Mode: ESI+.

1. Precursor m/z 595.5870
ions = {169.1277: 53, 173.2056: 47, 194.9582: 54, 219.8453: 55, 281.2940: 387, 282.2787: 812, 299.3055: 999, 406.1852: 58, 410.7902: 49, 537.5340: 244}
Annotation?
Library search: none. Formula candidates: C36H75N4O2+ (score 0.38, explains 66%). tR 3442 s.

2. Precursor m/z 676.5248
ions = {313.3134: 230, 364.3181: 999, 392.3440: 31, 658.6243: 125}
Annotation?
Best ion formula, uncertain: C37H75NO7P+. A better scan would help confirm this. tR 3444 s.

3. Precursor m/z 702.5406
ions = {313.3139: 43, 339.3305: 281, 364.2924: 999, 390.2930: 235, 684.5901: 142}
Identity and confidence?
Best ion formula, uncertain: C39H77NO7P+. A better scan would help confirm this. tR 3452 s.

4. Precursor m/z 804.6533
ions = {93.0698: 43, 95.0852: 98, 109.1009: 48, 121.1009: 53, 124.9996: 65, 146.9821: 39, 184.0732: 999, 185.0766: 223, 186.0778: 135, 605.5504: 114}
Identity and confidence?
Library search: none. Formula: undetermined. Fragments with one fitting formula: 121.1009 C9H13+, 95.0852 C7H11+. tR 3458 s.

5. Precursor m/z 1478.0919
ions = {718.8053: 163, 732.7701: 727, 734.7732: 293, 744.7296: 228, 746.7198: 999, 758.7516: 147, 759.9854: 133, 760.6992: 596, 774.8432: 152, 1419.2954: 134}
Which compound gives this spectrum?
Best ion formula, uncertain: C82H156N2NaO14P2+. Another ion of the same compound would help confirm this. Some main peaks are unassigned, so the spectrum may be mixed. tR 3461 s.

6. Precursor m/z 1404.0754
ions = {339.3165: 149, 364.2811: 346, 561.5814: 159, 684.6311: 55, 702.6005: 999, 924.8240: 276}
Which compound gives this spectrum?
Best ion formula, uncertain: C78H153N2O14P2+. Another ion of the same compound would help confirm this. Some main peaks are unassigned, so the spectrum may be mixed. tR 3462 s.

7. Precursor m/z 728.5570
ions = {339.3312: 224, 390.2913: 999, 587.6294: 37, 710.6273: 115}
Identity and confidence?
A weak lead: PE 36:1, C41H80NO8P, [M+H-H2O]+. A better scan would help confirm this. Estimated probability 0.67. tR 3470 s.

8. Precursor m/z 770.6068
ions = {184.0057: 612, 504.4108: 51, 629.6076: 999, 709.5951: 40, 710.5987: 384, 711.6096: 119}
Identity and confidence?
Best ion formula, uncertain: C44H85NO7P+. A better scan would help confirm this. tR 3473 s.

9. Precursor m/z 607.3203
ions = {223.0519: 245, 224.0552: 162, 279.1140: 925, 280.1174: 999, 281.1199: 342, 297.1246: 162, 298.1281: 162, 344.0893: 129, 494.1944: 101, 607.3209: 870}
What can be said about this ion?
Best ion formula, uncertain: C33H51O6P2+. The selected precursor is its M+2 isotope peak. tR 3474 s.

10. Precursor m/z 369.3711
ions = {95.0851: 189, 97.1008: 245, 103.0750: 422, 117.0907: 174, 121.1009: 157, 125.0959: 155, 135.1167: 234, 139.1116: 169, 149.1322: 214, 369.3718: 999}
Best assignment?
Best ion formula, uncertain: C24H49O2+. Likely class: Fatty Acyls. Estimated probability 0.89. tR 3476 s.
Assigned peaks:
  95.0851: C7H11+
  97.1008: C7H13+
  103.0750: C5H11O2+
  117.0907: C6H13O2+
  121.1009: C9H13+
  125.0959: C8H13O+
  135.1167: C10H15+
  139.1116: C9H15O+
  149.1322: C11H17+
  369.3718: C24H49O2+ (precursor)

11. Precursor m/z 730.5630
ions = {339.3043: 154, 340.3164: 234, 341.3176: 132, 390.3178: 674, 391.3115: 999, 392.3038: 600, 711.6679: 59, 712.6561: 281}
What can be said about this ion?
A weak lead: PE 36:1, C41H80NO8P, [M+H-H2O]+. The selected precursor is its M+2 isotope peak. Estimated probability 0.55. tR 3479 s.

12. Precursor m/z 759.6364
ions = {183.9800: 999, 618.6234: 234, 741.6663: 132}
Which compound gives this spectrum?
Best ion formula, uncertain: C43H88N2O6P+. tR 3482 s.

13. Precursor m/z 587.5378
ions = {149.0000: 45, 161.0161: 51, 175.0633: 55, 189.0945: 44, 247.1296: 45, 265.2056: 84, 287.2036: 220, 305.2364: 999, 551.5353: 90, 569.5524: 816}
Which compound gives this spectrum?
Best ion formula, uncertain: C39H71O3+. A better scan would help confirm this. Some main peaks are unassigned, so the spectrum may be mixed. tR 3483 s.

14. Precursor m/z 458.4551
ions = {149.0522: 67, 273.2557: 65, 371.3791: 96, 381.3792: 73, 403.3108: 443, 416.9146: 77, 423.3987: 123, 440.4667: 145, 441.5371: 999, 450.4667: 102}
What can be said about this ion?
Best ion formula, uncertain: C28H60NO3+. A better scan would help confirm this. Some main peaks are unassigned, so the spectrum may be mixed. tR 3484 s.

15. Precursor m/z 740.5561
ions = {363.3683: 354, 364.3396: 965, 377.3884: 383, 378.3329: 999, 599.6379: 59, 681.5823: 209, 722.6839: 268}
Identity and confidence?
Composition C42H79NO7P+; not identified further. A better scan would help confirm this. Some main peaks are unassigned, so the spectrum may be mixed. tR 3486 s.

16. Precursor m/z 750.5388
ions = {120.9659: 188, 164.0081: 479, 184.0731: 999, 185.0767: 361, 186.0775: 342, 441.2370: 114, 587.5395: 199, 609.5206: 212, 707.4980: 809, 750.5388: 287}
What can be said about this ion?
Composition C41H78NNaO7P+; not identified further. Likely class: Glycerophospholipids. A better scan would help confirm this. Estimated probability 0.92. tR 3487 s.
Assigned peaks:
  164.0081: C2H8NNaO4P+
  441.2370: C21H39NaO6P+
  587.5395: C39H71O3+
  609.5206: C39H70NaO3+
  707.4980: C39H73NaO7P+ (C2H5N lost)
  750.5388: C41H78NNaO7P+ (precursor)

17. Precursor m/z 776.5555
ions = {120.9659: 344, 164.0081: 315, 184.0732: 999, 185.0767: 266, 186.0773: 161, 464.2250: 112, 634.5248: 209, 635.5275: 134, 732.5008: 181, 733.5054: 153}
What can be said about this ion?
Best ion formula, uncertain: C45H79NO7P+. A better scan would help confirm this. Estimated probability 0.70. tR 3493 s.
Assigned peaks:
  184.0732: C5H15NO4P+
  635.5275: C42H69NO3+•
  733.5054: C42H72NO7P+•

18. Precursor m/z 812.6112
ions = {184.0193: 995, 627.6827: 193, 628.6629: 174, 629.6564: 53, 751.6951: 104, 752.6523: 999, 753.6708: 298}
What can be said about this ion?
Best ion formula, uncertain: C46H87NO8P+. A better scan would help confirm this. Some main peaks are unassigned, so the spectrum may be mixed. tR 3501 s.

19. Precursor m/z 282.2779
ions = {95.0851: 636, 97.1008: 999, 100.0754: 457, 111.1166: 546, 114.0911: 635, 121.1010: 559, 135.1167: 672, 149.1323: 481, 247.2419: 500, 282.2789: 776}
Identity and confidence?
A weak lead: FA 18:1 amide, C18H35NO, [M+H]+. Estimated probability 0.62. tR 3506 s.
Assigned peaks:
  95.0851: C7H11+
  97.1008: C7H13+
  100.0754: C5H10NO+
  111.1166: C8H15+
  114.0911: C6H12NO+
  121.1010: C9H13+
  135.1167: C10H15+
  149.1323: C11H17+
  247.2419: C18H31+ (H2O + NH3 lost)
  282.2789: C18H36NO+ (precursor)

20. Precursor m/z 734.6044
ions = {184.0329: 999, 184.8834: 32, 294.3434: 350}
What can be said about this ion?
Best ion formula, uncertain: C41H85NO7P+. A better scan would help confirm this. Some main peaks are unassigned, so the spectrum may be mixed. tR 3507 s.

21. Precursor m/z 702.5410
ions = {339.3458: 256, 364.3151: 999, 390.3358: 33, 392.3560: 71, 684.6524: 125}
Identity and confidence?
Composition C39H77NO7P+; not identified further. A better scan would help confirm this. tR 3513 s.

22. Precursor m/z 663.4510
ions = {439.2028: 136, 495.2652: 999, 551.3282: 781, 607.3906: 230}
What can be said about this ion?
Likely Tris(2,4-di-tert-butylphenyl)phosphate, CC(C)(C)c1ccc(OP(=O)(Oc2ccc(C(C)(C)C)cc2C(C)(C)C)Oc2ccc(C(C)(C)C)cc2C(C)(C)C)c(C(C)(C)C)c1 or a close isomer (C42H63O4P, [M+H]+). Estimated probability 0.75. tR 3520 s.
Possible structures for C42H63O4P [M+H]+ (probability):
  Tris(2,4-di-tert-butylphenyl)phosphate, CC(C)(C)c1ccc(OP(=O)(Oc2ccc(C(C)(C)C)cc2C(C)(C)C)Oc2ccc(C(C)(C)C)cc2C(C)(C)C)c(C(C)(C)C)c1 (0.40)
  tris(3,5-ditert-butylphenyl) phosphate, CC(C)(C)c1cc(OP(=O)(Oc2cc(C(C)(C)C)cc(C(C)(C)C)c2)Oc2cc(C(C)(C)C)cc(C(C)(C)C)c2)cc(C(C)(C)C)c1 (0.04)
  not listed (0.56)
Assigned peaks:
  439.2028: C26H32O4P+
  495.2652: C30H40O4P+
  551.3282: C34H48O4P+
  607.3906: C38H56O4P+ (C4H8 lost)

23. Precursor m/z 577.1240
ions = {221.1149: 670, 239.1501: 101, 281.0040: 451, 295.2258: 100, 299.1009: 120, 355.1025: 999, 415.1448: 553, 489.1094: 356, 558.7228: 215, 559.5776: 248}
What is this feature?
Likely siloxane background ion. A better scan would help confirm this. Estimated probability 0.93. tR 3522 s.

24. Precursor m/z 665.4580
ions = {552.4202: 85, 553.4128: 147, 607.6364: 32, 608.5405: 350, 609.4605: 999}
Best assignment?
Best ion formula, uncertain: C42H64O4P+. The selected precursor is its M+2 isotope peak. tR 3523 s.

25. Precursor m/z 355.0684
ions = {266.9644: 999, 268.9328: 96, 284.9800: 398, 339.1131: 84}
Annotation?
Likely inorganic or metal-containing ion. Estimated probability 0.65. tR 3525 s.

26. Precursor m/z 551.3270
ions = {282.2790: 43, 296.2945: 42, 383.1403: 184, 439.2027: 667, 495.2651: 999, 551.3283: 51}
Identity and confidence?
[M+H]+ of C34H47O4P; best candidate, uncertain: bis(2,4-ditert-butylphenyl) phenyl phosphate, CC(C)(C)c1ccc(OP(=O)(Oc2ccccc2)Oc2ccc(C(C)(C)C)cc2C(C)(C)C)c(C(C)(C)C)c1. Estimated probability 0.54. tR 3526 s.
Possible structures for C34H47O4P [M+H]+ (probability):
  bis(2,4-ditert-butylphenyl) phenyl phosphate, CC(C)(C)c1ccc(OP(=O)(Oc2ccccc2)Oc2ccc(C(C)(C)C)cc2C(C)(C)C)c(C(C)(C)C)c1 (0.54)
  not listed (0.46)
Assigned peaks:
  383.1403: C22H24O4P+
  439.2027: C26H32O4P+
  495.2651: C30H40O4P+ (C4H8 lost)
  551.3283: C34H48O4P+ (precursor)

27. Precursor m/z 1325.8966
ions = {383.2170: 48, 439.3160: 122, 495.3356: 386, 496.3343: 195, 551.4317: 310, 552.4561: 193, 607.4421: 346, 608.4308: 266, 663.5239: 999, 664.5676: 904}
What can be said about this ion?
Best ion formula, uncertain: C84H127O8P2+. Another ion of the same compound would help confirm this. Some main peaks are unassigned, so the spectrum may be mixed. tR 3528 s.

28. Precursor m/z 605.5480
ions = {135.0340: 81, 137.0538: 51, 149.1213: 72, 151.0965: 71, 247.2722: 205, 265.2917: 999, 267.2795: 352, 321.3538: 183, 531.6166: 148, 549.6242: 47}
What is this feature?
Composition C39H73O4+; not identified further. A better scan would help confirm this. Some main peaks are unassigned, so the spectrum may be mixed. tR 3530 s.

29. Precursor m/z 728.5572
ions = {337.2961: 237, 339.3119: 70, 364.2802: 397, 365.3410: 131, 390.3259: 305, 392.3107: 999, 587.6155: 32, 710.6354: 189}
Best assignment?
Best ion formula, uncertain: C41H79NO7P+. A better scan would help confirm this. tR 3530 s.

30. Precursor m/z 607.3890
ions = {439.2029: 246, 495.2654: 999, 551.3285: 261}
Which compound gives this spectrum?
Likely formula C38H55O4P ([M+H]+, ion C38H56O4P+). Estimated probability 0.88. tR 3532 s.
Possible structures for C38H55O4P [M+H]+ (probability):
  CC(C)(C)c1ccc(OP(=O)(Oc2ccc(C(C)(C)C)cc2C(C)(C)C)Oc2ccc(C(C)(C)C)cc2C(C)(C)C)cc1 (in silico) (0.16)
  (2-tert-butylphenyl) bis(2,4-ditert-butylphenyl) phosphate, CC(C)(C)c1ccc(OP(=O)(Oc2ccccc2C(C)(C)C)Oc2ccc(C(C)(C)C)cc2C(C)(C)C)c(C(C)(C)C)c1 (0.04)
  not listed (0.80)
Assigned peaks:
  439.2029: C26H32O4P+
  495.2654: C30H40O4P+
  551.3285: C34H48O4P+ (C4H8 lost)

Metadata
Organism or sample type: Homo sapiens
Acquired on: LTQ Orbitrap Velos
Material: Calu-3 2B4 cells
Treatment: MERS-CoV delta4b mutant infection
Method: lipidomics, positive mode
Time: 12 hours
Study: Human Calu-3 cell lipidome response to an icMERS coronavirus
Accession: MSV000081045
